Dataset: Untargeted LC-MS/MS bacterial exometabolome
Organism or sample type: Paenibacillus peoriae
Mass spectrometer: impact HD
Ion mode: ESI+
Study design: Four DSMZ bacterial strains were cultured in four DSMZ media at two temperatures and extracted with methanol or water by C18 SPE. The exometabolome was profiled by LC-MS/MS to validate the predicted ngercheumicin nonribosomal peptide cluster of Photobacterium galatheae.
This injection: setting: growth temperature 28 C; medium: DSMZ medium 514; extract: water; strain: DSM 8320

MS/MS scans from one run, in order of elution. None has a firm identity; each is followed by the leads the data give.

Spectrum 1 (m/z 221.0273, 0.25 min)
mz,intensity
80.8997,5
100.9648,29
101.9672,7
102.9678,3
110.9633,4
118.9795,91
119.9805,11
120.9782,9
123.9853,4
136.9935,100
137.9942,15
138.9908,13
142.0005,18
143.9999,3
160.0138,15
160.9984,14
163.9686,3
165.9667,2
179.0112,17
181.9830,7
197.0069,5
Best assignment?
Likely inorganic or metal-containing ion.

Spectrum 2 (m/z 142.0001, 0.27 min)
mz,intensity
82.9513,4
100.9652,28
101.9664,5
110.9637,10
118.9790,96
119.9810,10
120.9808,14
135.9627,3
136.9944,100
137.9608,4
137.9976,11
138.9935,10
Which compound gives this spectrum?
Likely inorganic or metal-containing ion.

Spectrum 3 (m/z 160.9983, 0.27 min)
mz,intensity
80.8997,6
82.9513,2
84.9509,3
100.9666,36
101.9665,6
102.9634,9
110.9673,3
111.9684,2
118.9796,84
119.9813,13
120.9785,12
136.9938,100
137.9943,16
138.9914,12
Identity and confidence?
Likely inorganic or metal-containing ion.

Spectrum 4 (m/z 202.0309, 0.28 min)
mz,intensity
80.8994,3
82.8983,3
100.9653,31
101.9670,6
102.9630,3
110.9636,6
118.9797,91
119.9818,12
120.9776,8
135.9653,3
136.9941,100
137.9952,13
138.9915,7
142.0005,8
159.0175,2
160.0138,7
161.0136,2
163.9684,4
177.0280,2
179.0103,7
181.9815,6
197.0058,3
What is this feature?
Likely inorganic or metal-containing ion.

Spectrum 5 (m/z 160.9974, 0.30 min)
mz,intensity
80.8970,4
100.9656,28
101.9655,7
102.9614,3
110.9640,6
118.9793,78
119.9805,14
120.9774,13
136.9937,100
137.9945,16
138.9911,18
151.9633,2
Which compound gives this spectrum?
Likely inorganic or metal-containing ion.

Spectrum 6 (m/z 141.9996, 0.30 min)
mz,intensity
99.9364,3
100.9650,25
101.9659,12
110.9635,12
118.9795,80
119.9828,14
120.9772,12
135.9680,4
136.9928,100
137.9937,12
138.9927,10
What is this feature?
Likely inorganic or metal-containing ion.

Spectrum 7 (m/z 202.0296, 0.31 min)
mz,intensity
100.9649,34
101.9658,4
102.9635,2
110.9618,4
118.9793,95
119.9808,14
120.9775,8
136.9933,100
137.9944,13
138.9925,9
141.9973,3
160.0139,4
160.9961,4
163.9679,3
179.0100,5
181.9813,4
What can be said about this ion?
Likely inorganic or metal-containing ion.

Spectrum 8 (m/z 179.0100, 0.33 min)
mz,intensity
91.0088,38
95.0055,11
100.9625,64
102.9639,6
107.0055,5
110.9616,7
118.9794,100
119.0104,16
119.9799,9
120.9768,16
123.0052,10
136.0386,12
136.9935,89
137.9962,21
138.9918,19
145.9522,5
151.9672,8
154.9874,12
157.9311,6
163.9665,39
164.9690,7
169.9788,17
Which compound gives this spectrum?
Likely inorganic or metal-containing ion.

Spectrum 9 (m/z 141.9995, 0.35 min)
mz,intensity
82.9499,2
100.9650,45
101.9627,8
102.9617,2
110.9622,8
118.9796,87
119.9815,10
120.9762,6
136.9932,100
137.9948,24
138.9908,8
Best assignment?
Likely inorganic or metal-containing ion.

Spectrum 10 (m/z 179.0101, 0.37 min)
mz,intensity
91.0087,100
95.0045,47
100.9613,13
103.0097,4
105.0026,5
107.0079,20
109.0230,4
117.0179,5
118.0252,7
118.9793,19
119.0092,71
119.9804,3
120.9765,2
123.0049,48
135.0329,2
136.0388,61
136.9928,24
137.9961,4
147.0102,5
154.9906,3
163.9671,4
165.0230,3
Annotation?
Likely inorganic or metal-containing ion. A better scan would help confirm this.

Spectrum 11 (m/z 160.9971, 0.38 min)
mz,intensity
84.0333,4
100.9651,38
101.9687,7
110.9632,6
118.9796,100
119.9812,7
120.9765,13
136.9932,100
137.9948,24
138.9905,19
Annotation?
Likely inorganic or metal-containing ion.

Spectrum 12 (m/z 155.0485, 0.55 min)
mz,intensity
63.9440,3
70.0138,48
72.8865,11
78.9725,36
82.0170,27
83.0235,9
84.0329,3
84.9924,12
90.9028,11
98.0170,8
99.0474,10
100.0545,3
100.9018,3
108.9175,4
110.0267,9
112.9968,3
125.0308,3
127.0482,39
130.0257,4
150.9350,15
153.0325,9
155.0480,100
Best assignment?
Losses from the precursor: CH3NO to 110.0267. No formula scored well. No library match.

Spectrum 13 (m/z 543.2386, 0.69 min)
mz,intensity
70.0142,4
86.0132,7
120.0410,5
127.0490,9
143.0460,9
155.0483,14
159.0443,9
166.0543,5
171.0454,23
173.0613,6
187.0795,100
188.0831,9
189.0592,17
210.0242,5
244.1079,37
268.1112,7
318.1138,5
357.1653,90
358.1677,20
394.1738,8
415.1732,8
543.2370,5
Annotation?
Tentative formulas, best first: C25H39N2O9S+ 0.08. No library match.

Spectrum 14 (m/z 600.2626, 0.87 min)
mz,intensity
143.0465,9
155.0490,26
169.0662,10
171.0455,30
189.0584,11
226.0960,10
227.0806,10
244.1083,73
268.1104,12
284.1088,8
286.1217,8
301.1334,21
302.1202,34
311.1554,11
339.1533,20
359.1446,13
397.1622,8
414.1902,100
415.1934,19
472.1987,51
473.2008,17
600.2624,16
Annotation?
Tentative formulas, best first: C23H42N3O15+ 0.42. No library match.

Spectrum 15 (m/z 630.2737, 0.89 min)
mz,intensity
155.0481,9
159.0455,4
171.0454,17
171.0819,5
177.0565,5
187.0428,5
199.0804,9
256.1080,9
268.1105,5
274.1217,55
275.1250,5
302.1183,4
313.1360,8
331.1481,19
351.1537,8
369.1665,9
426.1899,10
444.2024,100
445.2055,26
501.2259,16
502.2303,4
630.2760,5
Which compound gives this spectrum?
Losses from the precursor: C5H7NO3 to 501.2259. Tentative formulas, best first: C36H40NO9+ 0.63. The first would be C36H39NO9 as [M+H]+. Under C36H40NO9+: fragments: 501.2259 C31H33O6+, 444.2024 C24H30NO7+, 426.1899 C24H28NO6+, 369.1665 C22H25O5+, 331.1481 C26H19+, 302.1183 C20H16NO2+, 274.1217 C19H16NO+, 268.1105 C20H14N+, 199.0804 C6H15O7+, 171.0819 C12H11O+, 171.0454 C11H7O2+, 155.0481 C11H7O+. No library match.

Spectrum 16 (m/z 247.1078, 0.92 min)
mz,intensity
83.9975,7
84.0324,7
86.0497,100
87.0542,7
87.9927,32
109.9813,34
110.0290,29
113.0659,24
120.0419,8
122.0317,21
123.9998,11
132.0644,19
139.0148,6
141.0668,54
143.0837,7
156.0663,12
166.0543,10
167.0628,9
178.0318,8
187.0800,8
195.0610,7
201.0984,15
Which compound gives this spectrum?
No formula scored well. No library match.

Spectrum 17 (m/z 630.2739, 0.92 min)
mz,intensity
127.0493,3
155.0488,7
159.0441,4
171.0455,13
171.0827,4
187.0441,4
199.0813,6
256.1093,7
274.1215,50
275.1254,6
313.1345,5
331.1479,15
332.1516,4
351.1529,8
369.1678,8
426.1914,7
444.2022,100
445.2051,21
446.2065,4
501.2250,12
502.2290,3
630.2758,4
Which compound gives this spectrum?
Tentative formulas, best first: C36H40NO9+ 0.63. The first would be C36H39NO9 as [M+H]+. Under C36H40NO9+: main product ions: 501.2250 C31H33O6+, 444.2022 C24H30NO7+, 426.1914 C24H28NO6+, 369.1678 C22H25O5+, 331.1479 C26H19+, 274.1215 C19H16NO+, 199.0813 C6H15O7+, 171.0455 C11H7O2+, 155.0488 C11H7O+. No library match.

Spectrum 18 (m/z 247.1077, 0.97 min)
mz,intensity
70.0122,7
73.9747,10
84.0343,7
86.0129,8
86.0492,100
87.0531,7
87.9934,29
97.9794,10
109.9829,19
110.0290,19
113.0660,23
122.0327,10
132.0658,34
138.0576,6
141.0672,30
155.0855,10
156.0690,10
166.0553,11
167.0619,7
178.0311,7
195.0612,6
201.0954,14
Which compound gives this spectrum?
By mass alone: 155.0855 C12H11+, 132.0658 C5H10NO3+. No formula scored well. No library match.

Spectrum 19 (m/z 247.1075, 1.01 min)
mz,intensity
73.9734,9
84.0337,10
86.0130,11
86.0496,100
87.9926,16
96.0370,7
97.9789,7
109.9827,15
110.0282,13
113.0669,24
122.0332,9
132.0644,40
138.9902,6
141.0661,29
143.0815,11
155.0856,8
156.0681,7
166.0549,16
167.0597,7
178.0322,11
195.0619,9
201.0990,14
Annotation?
By mass alone: 155.0856 C12H11+. No formula scored well. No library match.

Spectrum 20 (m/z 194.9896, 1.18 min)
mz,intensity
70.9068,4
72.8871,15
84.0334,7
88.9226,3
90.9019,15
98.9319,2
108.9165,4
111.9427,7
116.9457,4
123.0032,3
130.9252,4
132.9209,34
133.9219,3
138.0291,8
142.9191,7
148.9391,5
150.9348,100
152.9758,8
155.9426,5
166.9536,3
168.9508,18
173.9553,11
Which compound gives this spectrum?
Likely inorganic or metal-containing ion.

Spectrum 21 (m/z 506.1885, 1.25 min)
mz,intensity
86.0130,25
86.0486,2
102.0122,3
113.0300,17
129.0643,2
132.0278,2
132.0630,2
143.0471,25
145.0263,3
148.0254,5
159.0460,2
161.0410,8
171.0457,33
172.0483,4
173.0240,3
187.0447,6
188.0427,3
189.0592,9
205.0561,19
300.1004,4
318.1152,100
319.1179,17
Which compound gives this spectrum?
No formula scored well. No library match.

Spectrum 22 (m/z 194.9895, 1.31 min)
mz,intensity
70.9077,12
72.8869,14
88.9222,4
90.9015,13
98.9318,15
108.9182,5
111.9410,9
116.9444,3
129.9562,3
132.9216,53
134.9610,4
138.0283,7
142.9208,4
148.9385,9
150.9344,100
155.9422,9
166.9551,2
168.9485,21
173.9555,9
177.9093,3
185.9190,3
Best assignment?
Likely inorganic or metal-containing ion.
